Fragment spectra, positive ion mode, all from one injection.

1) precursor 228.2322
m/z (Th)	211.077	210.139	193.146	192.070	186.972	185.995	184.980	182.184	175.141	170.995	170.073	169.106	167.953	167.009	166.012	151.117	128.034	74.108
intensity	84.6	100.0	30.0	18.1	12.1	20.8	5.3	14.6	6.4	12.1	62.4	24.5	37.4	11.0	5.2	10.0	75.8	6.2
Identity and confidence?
Best ion formula, uncertain: C14H30NO+. A better scan would help confirm this. Some main peaks are unassigned, so the spectrum may be mixed. Observed at 4627 s.

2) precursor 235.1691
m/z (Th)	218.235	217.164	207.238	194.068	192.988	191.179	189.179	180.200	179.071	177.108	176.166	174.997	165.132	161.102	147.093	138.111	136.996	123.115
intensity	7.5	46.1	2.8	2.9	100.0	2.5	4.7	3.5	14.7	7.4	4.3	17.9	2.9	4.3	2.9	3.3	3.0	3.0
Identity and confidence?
Best ion formula, uncertain: C15H23O2+. Some main peaks are unassigned, so the spectrum may be mixed. Observed at 4699 s.

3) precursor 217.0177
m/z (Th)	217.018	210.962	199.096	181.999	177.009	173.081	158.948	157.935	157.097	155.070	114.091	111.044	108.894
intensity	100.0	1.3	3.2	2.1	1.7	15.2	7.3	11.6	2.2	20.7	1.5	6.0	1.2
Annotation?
Small ions: 111.044 C6H7O2+. Formula: undetermined. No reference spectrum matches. Observed at 4646 s.

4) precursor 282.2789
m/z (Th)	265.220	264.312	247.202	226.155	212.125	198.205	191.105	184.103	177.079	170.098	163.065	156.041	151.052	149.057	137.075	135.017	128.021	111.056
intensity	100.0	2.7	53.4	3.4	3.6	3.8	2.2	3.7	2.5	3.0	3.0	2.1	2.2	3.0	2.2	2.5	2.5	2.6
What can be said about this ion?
Ion formula C18H36NO+; adduct and structure open. A better scan would help confirm this. Some main peaks are unassigned, so the spectrum may be mixed. Observed at 4644 s.

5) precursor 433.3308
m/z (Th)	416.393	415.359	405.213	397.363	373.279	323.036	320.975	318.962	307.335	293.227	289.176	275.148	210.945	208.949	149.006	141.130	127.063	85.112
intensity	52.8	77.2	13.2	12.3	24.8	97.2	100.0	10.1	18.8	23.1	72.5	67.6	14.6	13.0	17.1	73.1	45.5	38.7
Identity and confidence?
Best ion formula, uncertain: C27H45O4+. Some main peaks are unassigned, so the spectrum may be mixed. Observed at 4665 s.

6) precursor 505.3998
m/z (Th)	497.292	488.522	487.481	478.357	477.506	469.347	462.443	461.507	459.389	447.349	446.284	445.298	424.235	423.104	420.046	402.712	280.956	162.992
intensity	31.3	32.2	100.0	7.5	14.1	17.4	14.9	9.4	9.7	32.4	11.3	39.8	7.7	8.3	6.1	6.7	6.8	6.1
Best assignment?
Best ion formula, uncertain: C30H53N2O4+. A better scan would help confirm this. Observed at 4695 s.

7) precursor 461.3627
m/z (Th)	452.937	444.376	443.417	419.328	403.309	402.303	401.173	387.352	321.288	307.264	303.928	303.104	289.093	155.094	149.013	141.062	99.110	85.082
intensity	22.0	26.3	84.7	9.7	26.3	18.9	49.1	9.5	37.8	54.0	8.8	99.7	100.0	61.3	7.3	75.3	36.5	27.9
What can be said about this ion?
Best ion formula, uncertain: C29H49O4+. A better scan would help confirm this. Some main peaks are unassigned, so the spectrum may be mixed. Observed at 4680 s.

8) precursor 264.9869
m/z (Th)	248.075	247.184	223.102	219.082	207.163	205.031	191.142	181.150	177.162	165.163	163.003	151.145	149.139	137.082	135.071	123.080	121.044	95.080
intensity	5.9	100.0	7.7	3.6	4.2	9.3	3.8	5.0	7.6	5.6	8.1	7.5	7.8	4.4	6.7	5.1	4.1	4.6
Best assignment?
Formula: undetermined. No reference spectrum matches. Observed at 4652 s.

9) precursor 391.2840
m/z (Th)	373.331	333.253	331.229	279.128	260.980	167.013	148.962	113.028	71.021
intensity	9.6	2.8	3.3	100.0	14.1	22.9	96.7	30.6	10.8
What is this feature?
Best ion formula, uncertain: C24H39O4+. A better scan would help confirm this. Some main peaks are unassigned, so the spectrum may be mixed. Observed at 4678 s.

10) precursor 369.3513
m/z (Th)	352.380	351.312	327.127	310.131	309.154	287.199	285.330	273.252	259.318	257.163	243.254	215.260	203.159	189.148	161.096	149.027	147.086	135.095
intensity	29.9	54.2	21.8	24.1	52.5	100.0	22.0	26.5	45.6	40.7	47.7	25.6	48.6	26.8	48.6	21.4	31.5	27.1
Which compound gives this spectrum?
Ion formula C27H45+; adduct and structure open. A better scan would help confirm this. Some main peaks are unassigned, so the spectrum may be mixed. Observed at 4674 s.

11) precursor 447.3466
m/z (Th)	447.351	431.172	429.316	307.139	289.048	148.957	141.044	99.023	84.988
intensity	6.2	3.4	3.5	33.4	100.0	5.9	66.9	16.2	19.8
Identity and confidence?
Best ion formula, uncertain: C28H47O4+. A better scan would help confirm this. Some main peaks are unassigned, so the spectrum may be mixed. Observed at 4704 s.

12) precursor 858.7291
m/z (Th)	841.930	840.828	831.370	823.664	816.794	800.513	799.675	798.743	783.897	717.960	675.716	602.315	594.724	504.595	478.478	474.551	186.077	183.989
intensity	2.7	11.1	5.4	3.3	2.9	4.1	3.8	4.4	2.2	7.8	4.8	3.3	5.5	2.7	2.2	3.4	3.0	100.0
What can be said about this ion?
Best ion formula, uncertain: C50H101NO7P+. Another ion of the same compound would help confirm this. Observed at 4639 s.

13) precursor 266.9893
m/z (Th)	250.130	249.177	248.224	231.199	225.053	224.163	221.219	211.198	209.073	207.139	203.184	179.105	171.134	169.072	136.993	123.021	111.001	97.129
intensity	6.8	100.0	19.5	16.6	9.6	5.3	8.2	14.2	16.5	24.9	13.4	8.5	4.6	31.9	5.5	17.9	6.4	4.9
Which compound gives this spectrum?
Likely inorganic or metal-containing ion. A better scan would help confirm this. Confidence 0.78. Observed at 4669 s.

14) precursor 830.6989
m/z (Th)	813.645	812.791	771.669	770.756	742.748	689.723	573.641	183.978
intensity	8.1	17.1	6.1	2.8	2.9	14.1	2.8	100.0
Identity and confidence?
Best ion formula, uncertain: C48H97NO7P+. A better scan would help confirm this. Observed at 4656 s.

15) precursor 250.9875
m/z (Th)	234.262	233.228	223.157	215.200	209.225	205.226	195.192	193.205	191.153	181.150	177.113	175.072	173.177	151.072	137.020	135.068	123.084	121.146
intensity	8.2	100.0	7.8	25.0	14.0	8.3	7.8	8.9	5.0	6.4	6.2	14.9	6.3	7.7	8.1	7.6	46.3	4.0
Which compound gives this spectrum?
Likely inorganic or metal-containing ion. A better scan would help confirm this. Confidence 0.78. Observed at 4630 s.

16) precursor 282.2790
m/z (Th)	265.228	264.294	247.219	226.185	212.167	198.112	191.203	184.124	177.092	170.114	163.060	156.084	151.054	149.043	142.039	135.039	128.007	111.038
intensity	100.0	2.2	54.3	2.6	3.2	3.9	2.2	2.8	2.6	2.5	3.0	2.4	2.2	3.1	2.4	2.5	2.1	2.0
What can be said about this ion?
Ion formula C18H36NO+; adduct and structure open. A better scan would help confirm this. Some main peaks are unassigned, so the spectrum may be mixed. Observed at 4705 s.

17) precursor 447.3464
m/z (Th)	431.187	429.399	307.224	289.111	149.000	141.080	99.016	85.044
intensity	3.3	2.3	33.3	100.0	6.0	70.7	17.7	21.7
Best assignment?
Best ion formula, uncertain: C28H47O4+. A better scan would help confirm this. Some main peaks are unassigned, so the spectrum may be mixed. Observed at 4643 s.

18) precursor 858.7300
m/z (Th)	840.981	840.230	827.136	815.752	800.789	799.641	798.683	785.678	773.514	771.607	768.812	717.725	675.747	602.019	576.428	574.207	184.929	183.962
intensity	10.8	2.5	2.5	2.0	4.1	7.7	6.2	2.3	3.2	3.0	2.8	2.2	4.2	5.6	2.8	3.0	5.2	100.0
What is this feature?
Best ion formula, uncertain: C50H101NO7P+. Another ion of the same compound would help confirm this. Some main peaks are unassigned, so the spectrum may be mixed. Observed at 4698 s.

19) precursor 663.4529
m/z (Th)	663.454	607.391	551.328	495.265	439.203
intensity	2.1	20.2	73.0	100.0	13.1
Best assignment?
[M+H]+ of C42H63O4P; best candidate, uncertain: Tris(2,4-di-tert-butylphenyl)phosphate, CC(C)(C)c1ccc(OP(=O)(Oc2ccc(C(C)(C)C)cc2C(C)(C)C)Oc2ccc(C(C)(C)C)cc2C(C)(C)C)c(C(C)(C)C)c1. Class: Organic phosphoric acids and derivatives. Confidence 0.54. Observed at 4644 s.
Fragment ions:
  663.454 precursor
  607.391 C38H56O4P+
  551.328 C34H48O4P+
  495.265 C30H40O4P+
  439.203 C26H32O4P+
Candidates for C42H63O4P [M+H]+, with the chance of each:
  Tris(2,4-di-tert-butylphenyl)phosphate, CC(C)(C)c1ccc(OP(=O)(Oc2ccc(C(C)(C)C)cc2C(C)(C)C)Oc2ccc(C(C)(C)C)cc2C(C)(C)C)c(C(C)(C)C)c1 (0.54)
  tris(3,5-ditert-butylphenyl) phosphate, CC(C)(C)c1cc(OP(=O)(Oc2cc(C(C)(C)C)cc(C(C)(C)C)c2)Oc2cc(C(C)(C)C)cc(C(C)(C)C)c2)cc(C(C)(C)C)c1 (0.04)
  other (0.42)

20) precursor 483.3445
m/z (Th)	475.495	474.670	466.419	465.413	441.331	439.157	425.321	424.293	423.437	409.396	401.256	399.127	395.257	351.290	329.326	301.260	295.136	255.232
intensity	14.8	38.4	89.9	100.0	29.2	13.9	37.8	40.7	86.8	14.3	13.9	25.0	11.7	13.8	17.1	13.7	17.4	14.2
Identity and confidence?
Best ion formula, uncertain: C29H48NaO4+. A better scan would help confirm this. Observed at 4692 s.

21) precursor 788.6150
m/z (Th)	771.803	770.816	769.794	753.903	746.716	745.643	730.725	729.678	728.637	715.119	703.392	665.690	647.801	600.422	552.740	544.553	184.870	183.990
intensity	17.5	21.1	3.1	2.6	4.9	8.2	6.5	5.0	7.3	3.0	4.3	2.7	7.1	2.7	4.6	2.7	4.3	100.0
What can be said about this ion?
Best ion formula, uncertain: C44H87NO8P+. A better scan would help confirm this. Some main peaks are unassigned, so the spectrum may be mixed. Observed at 4637 s.

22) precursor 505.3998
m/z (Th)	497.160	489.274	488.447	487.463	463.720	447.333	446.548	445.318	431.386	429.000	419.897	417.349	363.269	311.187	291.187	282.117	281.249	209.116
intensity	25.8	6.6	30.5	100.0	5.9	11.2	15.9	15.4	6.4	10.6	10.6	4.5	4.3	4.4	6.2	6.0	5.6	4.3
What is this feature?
Best ion formula, uncertain: C30H53N2O4+. A better scan would help confirm this. Observed at 4635 s.

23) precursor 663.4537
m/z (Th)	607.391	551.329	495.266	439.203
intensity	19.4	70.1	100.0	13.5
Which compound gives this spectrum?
[M+H]+ of C42H63O4P; best candidate, uncertain: Tris(2,4-di-tert-butylphenyl)phosphate, CC(C)(C)c1ccc(OP(=O)(Oc2ccc(C(C)(C)C)cc2C(C)(C)C)Oc2ccc(C(C)(C)C)cc2C(C)(C)C)c(C(C)(C)C)c1. Class: Organic phosphoric acids and derivatives. Confidence 0.54. Observed at 4705 s.
Fragment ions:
  607.391 C38H56O4P+
  551.329 C34H48O4P+
  495.266 C30H40O4P+
  439.203 C26H32O4P+
Candidates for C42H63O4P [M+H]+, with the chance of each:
  Tris(2,4-di-tert-butylphenyl)phosphate, CC(C)(C)c1ccc(OP(=O)(Oc2ccc(C(C)(C)C)cc2C(C)(C)C)Oc2ccc(C(C)(C)C)cc2C(C)(C)C)c(C(C)(C)C)c1 (0.54)
  tris(3,5-ditert-butylphenyl) phosphate, CC(C)(C)c1cc(OP(=O)(Oc2cc(C(C)(C)C)cc(C(C)(C)C)c2)Oc2cc(C(C)(C)C)cc(C(C)(C)C)c2)cc(C(C)(C)C)c1 (0.04)
  other (0.42)

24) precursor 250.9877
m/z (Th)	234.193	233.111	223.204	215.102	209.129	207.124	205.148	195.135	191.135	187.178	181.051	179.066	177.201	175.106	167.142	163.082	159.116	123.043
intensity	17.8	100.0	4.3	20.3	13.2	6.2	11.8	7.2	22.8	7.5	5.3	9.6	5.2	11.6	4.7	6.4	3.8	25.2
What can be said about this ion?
Likely inorganic or metal-containing ion. A better scan would help confirm this. Confidence 0.78. Observed at 4689 s.

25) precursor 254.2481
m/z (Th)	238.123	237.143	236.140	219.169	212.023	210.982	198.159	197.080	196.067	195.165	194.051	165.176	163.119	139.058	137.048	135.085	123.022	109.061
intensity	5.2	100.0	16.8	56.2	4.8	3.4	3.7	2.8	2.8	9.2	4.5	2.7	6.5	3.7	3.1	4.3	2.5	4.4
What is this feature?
Ion formula C16H32NO+; adduct and structure open. A better scan would help confirm this. Some main peaks are unassigned, so the spectrum may be mixed. Observed at 4663 s.

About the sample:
Source: Homo sapiens
Mass spectrometer: LTQ Orbitrap Velos
This injection: method: lipidomics, positive mode; time: 3 hours; treatment: MERS-CoV delta4b mutant infection; material: Calu-3 2B4 cells
Study: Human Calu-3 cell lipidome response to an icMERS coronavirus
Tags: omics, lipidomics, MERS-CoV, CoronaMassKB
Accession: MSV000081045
